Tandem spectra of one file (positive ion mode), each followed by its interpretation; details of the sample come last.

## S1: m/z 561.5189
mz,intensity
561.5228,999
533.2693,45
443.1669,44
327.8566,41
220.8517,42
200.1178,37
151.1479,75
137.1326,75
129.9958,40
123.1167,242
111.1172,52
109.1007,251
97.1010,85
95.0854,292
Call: Ion formula probably C35H70NaO3+. Another ion of the same compound would help confirm this. Estimated probability 0.70. Observed at 4005 s.
Peaks: 561.5228 = C35H70NaO3+ (precursor); 151.1479 = C11H19+; 137.1326 = C10H17+; 123.1167 = C9H15+; 111.1172 = C8H15+; 109.1007 = C8H13+; 97.1010 = C7H13+; 95.0854 = C7H11+

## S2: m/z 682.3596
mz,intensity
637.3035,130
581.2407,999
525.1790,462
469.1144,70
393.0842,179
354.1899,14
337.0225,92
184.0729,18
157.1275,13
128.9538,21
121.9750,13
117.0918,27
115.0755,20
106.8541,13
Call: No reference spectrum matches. Candidate ion formulas, none certain: C35H56NO10S+ (score 0.51, explains 79%). Under C35H56NO10S+: assigned ions: 637.3035 C33H49O10S+, 581.2407 C29H41O10S+, 525.1790 C25H33O10S+, 469.1144 C21H25O10S+, 393.0842 C15H21O10S+, 337.0225 C11H13O10S+. Mass differences fit C2H7N to 637.3035. Observed at 1476 s.

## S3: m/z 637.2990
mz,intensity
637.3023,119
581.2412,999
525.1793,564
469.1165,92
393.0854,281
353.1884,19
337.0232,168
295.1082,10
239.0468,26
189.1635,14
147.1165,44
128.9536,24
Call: Ion formula probably C33H51O8P2+. Estimated probability 0.63. Observed at 1734 s.
Structure candidates for C33H50O8P2 [M+H]+, most likely first: CC(C)(C)c1ccc(OP2(=O)OCC3(CO2)COP(=O)(Oc2ccc(C(C)(C)C)cc2C(C)(C)C)OC3)c(C(C)(C)C)c1: 0.17; other: 0.83
Peaks: 637.3023 = C33H51O8P2+ (precursor); 581.2412 = C29H43O8P2+ (loss of C4H8); 525.1793 = C25H35O8P2+ (loss of C8H16); 469.1165 = C21H27O8P2+ (loss of C12H24); 393.0854 = C15H23O8P2+; 337.0232 = C11H15O8P2+; 147.1165 = C11H15+

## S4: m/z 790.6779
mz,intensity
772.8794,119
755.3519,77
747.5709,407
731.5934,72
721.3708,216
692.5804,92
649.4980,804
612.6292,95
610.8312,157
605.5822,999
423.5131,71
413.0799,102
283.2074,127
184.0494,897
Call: Tentatively the lipid SM 39:1;O2 (C44H89N2O6P, [M+NH4]+). Observed at 3810 s.

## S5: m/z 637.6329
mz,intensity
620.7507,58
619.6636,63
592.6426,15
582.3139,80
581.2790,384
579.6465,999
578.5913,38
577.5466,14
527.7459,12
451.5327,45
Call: Likely inorganic or metal-containing ion. Estimated probability 0.65. Observed at 3581 s.

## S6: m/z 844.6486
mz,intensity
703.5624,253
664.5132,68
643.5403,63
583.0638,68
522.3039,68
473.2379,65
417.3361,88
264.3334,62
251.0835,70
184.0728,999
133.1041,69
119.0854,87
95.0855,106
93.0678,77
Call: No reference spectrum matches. Formula: undetermined. Small ions: 119.0854 C9H11+, 95.0855 C7H11+. Observed at 3355 s.

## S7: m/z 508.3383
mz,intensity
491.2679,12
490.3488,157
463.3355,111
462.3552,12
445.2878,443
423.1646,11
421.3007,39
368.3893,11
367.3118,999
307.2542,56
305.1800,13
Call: Ion formula probably C25H51NO7P+. Estimated probability 0.71. Observed at 1417 s.

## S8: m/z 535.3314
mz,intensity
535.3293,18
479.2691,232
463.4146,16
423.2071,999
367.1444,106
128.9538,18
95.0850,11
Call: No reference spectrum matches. Candidate ion formulas, none certain: C34H48O3P+ (score 0.84, explains 88%); C36H43N2O2+ (score 0.08, explains 88%). Top candidate: [M+H]+ of C34H47O3P. Under C34H48O3P+: assigned ions: 479.2691 C30H40O3P+, 423.2071 C26H32O3P+, 367.1444 C22H24O3P+. Mass differences fit C4H8 to 479.2691. Observed at 2352 s.

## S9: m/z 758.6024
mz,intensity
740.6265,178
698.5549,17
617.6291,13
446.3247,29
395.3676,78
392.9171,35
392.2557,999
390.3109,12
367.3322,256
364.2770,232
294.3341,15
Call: Tentatively the lipid PE 38:0 (C43H86NO8P, [M+H-H2O]+). This scan alone may not settle the call. Estimated probability 0.64. Observed at 3729 s.
Peaks: 395.3676 = C29H47+; 392.2557 = C19H39NO5P+

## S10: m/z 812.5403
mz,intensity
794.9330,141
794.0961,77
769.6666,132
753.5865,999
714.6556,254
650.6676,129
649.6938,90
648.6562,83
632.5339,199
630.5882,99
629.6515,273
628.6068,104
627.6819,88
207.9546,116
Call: Ion formula probably C44H79NO10P+. Observed at 3642 s.

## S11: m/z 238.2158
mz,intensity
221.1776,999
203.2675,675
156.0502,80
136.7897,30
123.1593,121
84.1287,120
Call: Ion formula probably C15H28NO+. Observed at 1261 s.

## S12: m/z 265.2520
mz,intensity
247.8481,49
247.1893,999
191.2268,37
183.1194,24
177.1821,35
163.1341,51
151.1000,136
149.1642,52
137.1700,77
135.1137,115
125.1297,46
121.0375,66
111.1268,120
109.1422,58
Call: The ion is C18H33O+. This scan alone may not settle the call. Much of the strong signal is not assigned to this ion. Observed at 2114 s.

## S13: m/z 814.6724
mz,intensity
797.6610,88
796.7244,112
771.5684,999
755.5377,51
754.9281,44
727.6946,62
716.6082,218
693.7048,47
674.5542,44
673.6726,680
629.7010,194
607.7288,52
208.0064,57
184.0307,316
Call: Ion formula probably C47H92NO9+. Another ion of the same compound would help confirm this. Observed at 3684 s.

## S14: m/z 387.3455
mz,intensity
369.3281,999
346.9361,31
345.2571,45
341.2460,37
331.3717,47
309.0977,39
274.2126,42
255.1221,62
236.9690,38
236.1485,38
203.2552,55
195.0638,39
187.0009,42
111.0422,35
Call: Ion formula probably C23H47O4+. Much of the strong signal is not assigned to this ion. Observed at 2273 s.

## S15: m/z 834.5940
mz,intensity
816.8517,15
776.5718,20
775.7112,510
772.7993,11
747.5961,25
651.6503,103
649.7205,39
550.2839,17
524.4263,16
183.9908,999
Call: Probably PC 38:3, C46H86NO8P, as [M+Na]+. Another ion of the same compound would help confirm this. Estimated probability 0.74. Observed at 3353 s.
Peaks: 183.9908 = C7H5O4P+•

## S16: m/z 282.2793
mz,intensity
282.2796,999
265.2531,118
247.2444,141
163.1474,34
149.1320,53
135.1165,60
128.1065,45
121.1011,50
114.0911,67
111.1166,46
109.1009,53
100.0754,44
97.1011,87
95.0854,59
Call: The ion is C18H36NO+. Class: Fatty Acyls. Estimated probability 1.00. Observed at 1283 s.
Peaks: 282.2796 = C18H36NO+ (precursor); 265.2531 = C18H33O+ (loss of NH3); 149.1320 = C11H17+ (loss of C7H19NO); 135.1165 = C10H15+ (loss of C8H21NO); 128.1065 = C7H14NO+ (loss of C11H22); 121.1011 = C9H13+ (loss of C9H23NO); 114.0911 = C6H12NO+ (loss of C12H24); 111.1166 = C8H15+ (loss of C10H21NO); 109.1009 = C8H13+ (loss of C10H23NO); 100.0754 = C5H10NO+ (loss of C13H26); 97.1011 = C7H13+ (loss of C11H23NO); 95.0854 = C7H11+ (loss of C11H25NO)

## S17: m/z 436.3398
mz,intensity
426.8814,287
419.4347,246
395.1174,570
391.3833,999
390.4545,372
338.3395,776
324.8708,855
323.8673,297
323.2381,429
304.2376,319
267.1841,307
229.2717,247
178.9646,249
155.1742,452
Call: Ion formula probably C26H46NO4+. Observed at 3638 s.

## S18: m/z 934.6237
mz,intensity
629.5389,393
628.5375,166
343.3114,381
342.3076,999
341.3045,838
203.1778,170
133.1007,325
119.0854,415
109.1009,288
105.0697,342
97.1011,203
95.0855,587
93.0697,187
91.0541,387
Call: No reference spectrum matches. Formula: undetermined. Small ions: 133.1007 C10H13+, 119.0854 C9H11+, 109.1009 C8H13+, 105.0697 C8H9+, 97.1011 C7H13+, 95.0855 C7H11+, 93.0697 C7H9+, 91.0541 C7H7+. Commonly read as 91.0541 (benzyl or tropylium), though other structures fit. Observed at 2974 s.

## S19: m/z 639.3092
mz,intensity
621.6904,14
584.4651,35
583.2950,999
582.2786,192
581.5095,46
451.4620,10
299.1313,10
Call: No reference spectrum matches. Candidate ion formulas, none certain: C31H47N2O12+ (score 0.09, explains 71%). Observed at 1400 s.

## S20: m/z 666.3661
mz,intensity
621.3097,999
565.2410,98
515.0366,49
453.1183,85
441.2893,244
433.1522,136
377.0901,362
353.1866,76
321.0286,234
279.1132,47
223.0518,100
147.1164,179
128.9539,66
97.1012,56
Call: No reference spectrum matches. Formula: undetermined. Mass differences fit C2H7N to 621.3097. Small ions: 147.1164 C11H15+, 97.1012 C7H13+. Observed at 2099 s.

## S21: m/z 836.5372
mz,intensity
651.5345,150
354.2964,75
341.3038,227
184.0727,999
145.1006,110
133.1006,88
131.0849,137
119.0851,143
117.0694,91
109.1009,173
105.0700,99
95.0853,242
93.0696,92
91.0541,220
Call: C46H79NO10P+; most likely C46H78NO10P as [M+H]+. No structure assigned. Estimated probability 0.81. Observed at 3239 s.
Peaks: 651.5345 = C43H71O4+ (loss of C3H8NO6P); 341.3038 = C21H41O3+; 184.0727 = C5H15NO4P+; 145.1006 = C11H13+; 133.1006 = C10H13+; 131.0849 = C10H11+; 119.0851 = C9H11+; 117.0694 = C9H9+; 109.1009 = C8H13+; 105.0700 = C8H9+; 95.0853 = C7H11+; 93.0696 = C7H9+; 91.0541 = C7H7+

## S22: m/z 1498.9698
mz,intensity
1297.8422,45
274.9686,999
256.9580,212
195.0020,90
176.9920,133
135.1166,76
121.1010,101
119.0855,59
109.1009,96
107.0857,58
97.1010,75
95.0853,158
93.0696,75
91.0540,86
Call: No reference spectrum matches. Formula: undetermined. Small ions: 135.1166 C10H15+, 121.1010 C9H13+, 119.0855 C9H11+, 109.1009 C8H13+, 107.0857 C8H11+, 97.1010 C7H13+, 95.0853 C7H11+, 93.0696 C7H9+, 91.0540 C7H7+. Observed at 3928 s.

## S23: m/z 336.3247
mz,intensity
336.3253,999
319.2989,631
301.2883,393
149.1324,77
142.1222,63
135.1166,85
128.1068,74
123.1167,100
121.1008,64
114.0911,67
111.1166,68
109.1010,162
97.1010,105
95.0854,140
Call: Tentatively the lipid FA 22:2 amide (C22H41NO, [M+H]+). Estimated probability 0.81. Observed at 1948 s.
Peaks: 336.3253 = C22H42NO+ (precursor); 319.2989 = C22H39O+ (loss of NH3); 301.2883 = C22H37+ (loss of H2O + NH3); 149.1324 = C11H17+ (loss of C11H25NO); 142.1222 = C8H16NO+ (loss of C14H26); 135.1166 = C10H15+; 128.1068 = C7H14NO+; 123.1167 = C9H15+; 121.1008 = C9H13+; 114.0911 = C6H12NO+; 111.1166 = C8H15+; 109.1010 = C8H13+; 97.1010 = C7H13+; 95.0854 = C7H11+

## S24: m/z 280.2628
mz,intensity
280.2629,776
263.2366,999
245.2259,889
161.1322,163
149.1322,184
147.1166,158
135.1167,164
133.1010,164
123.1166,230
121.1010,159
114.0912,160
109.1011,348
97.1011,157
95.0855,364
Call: C18H34NO+; most likely C18H33NO as [M+H]+. No structure assigned. Class: Fatty Acyls. Estimated probability 0.87. Observed at 2074 s.
Peaks: 280.2629 = C18H34NO+ (precursor); 263.2366 = C18H31O+ (loss of NH3); 245.2259 = C18H29+ (loss of H2O + NH3); 149.1322 = C11H17+ (loss of C7H17NO); 147.1166 = C11H15+ (loss of C7H19NO); 135.1167 = C10H15+ (loss of C8H19NO); 133.1010 = C10H13+ (loss of C8H21NO); 123.1166 = C9H15+ (loss of C9H19NO); 121.1010 = C9H13+ (loss of C9H21NO); 114.0912 = C6H12NO+ (loss of C12H22); 109.1011 = C8H13+ (loss of C10H21NO); 97.1011 = C7H13+ (loss of C11H21NO); 95.0855 = C7H11+ (loss of C11H23NO)

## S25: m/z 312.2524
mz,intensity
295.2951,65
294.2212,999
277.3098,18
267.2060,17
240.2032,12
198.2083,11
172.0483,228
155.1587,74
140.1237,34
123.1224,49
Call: The ion is C18H34NO3+. This scan alone may not settle the call. Observed at 1060 s.

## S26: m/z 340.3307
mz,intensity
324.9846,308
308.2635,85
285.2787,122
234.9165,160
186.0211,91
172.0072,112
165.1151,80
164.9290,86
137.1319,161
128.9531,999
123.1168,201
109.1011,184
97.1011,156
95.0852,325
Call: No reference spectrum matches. Formula: undetermined. Small ions: 137.1319 C10H17+, 123.1168 C9H15+, 109.1011 C8H13+, 97.1011 C7H13+, 95.0852 C7H11+. Observed at 1437 s.

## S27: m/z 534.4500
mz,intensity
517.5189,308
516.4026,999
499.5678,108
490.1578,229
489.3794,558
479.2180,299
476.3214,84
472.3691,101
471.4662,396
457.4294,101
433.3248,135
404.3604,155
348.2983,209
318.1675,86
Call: Ion formula probably C33H60NO4+. Observed at 2879 s.

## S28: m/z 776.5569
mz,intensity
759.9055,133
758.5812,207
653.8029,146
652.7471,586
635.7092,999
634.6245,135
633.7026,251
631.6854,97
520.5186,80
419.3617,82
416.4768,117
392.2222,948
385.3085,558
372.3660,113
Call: The ion is C45H79NO7P+. This scan alone may not settle the call. Observed at 3643 s.

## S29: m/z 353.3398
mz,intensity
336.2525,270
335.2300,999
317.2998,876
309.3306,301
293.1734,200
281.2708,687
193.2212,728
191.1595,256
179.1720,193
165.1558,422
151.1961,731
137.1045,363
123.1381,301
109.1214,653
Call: The ion is C23H45O2+. This scan alone may not settle the call. Much of the strong signal is not assigned to this ion. Observed at 1416 s.

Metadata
Organism or sample type: Mus musculus
MS platform: LTQ Orbitrap Velos
Study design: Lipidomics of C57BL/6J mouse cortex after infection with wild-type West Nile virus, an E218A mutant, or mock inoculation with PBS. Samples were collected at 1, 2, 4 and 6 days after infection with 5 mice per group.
Time: 4 days
Method: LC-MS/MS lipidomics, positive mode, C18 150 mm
Extract: MPLEx chloroform/methanol, lipid phase
Treatment: wild-type West Nile virus
Strain: C57BL/6J
Material: brain cortex
Dataset: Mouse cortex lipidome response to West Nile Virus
